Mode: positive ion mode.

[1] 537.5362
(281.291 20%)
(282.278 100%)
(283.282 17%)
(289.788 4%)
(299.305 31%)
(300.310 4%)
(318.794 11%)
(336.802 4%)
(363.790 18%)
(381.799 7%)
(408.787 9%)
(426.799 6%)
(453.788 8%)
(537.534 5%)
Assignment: [M+H]+ of C34H68N2O2; a weak lead is N-[2-(hexadecanoylamino)ethyl]hexadecanamide, CCCCCCCCCCCCCCCC(=O)NCCNC(=O)CCCCCCCCCCCCCCC or something close to it. This scan alone may not settle the call. Observed at 684 s.
Peaks: 537.534: C34H69N2O2+ (precursor); 299.305: C18H39N2O+; 282.278: C18H36NO+
Possible structures for C34H68N2O2 [M+H]+ (probability): N-[2-(hexadecanoylamino)ethyl]hexadecanamide, CCCCCCCCCCCCCCCC(=O)NCCNC(=O)CCCCCCCCCCCCCCC, p=68%; something else, p=32%

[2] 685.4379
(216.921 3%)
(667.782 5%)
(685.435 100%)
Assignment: Best ion formula, uncertain: C42H63NaO4P+. Another ion of the same compound would help confirm this. Observed at 686 s.

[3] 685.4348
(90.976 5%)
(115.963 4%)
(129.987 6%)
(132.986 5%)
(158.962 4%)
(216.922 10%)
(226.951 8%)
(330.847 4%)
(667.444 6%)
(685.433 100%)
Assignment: Best ion formula, uncertain: C42H63NaO4P+. Another ion of the same compound would help confirm this. Observed at 694 s.

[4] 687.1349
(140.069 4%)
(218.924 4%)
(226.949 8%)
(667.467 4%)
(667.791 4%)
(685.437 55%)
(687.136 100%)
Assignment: Reads as inorganic or metal-containing ion. This scan alone may not settle the call. Observed at 696 s.

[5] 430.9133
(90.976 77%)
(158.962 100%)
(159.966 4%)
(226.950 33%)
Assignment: Reads as inorganic or metal-containing ion. Observed at 729 s.

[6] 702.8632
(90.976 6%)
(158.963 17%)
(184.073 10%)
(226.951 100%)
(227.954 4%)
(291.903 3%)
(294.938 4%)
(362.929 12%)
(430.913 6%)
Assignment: Reads as salt cluster ion (C7H14O21P2Na9+). Observed at 729 s.

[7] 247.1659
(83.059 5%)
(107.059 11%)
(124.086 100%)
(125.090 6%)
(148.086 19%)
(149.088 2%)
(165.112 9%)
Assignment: Best ion formula, uncertain: C12H19N6+. Observed at 730 s.
Peaks: 165.112: C8H13N4+ (C4H6N2 lost); 148.086: C8H10N3+ (C4H9N3 lost); 124.086: C6H10N3+; 107.059: C6H7N2+; 83.059: C4H7N2+

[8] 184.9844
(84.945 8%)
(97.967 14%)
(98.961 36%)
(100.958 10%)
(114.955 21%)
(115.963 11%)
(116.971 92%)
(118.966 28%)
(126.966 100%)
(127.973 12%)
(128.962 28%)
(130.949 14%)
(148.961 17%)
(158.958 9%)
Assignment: Reads as inorganic or metal-containing ion. Observed at 732 s.

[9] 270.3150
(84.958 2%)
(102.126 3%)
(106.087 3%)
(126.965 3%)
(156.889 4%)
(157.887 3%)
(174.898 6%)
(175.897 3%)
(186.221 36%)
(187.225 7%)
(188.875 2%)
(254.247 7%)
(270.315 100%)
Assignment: Ion formula C18H40N+; adduct and structure open. This scan alone may not settle the call. Observed at 732 s.
Peaks: 270.315: C18H40N+ (precursor); 186.221: C12H28N+ (C6H12 lost)

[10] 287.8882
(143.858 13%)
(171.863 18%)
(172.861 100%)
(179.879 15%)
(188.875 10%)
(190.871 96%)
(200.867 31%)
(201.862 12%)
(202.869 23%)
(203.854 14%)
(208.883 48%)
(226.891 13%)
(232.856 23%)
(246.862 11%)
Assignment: Reads as inorganic or metal-containing ion. Observed at 740 s.

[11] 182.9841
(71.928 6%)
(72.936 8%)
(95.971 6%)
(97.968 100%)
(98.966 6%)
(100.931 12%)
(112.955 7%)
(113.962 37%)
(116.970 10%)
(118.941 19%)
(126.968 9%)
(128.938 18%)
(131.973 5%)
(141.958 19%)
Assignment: Reads as inorganic or metal-containing ion. Observed at 742 s.

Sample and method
Species: Homo sapiens
Instrument: maXis
Method: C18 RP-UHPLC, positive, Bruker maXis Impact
Material: vaginal swab
Treatment: before probiotic supplement
Clinical group: pregnant
Data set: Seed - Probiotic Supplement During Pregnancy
